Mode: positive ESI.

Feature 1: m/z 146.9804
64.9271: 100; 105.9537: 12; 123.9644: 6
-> Likely inorganic or metal-containing ion. A better scan would help confirm this. Confidence 0.78. Retention 912 s.

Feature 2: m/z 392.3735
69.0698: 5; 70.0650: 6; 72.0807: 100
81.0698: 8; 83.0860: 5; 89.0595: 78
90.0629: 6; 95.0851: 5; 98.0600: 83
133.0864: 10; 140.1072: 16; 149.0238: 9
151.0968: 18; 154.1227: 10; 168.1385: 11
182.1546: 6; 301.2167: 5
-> The ion is C22H50NO4+. A better scan would help confirm this. Confidence 0.94. Retention 913 s.

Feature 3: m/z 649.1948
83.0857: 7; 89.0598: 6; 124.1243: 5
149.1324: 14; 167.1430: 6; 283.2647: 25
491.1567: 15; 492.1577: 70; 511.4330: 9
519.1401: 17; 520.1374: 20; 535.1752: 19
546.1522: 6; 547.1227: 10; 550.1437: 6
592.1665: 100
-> By mass alone: 167.1430 C11H19O+, 149.1324 C11H17+, 89.0598 C4H9O2+, 83.0857 C6H11+. Retention 913 s.

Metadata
Organism or sample type: Piper
Acquired on: Orbitrap ID-X
Preparation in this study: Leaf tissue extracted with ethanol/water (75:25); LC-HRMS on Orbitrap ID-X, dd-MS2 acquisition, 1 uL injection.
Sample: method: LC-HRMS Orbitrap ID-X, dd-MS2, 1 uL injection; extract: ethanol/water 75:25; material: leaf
Study: Piper Plants LC-HRMS Screening
Tags: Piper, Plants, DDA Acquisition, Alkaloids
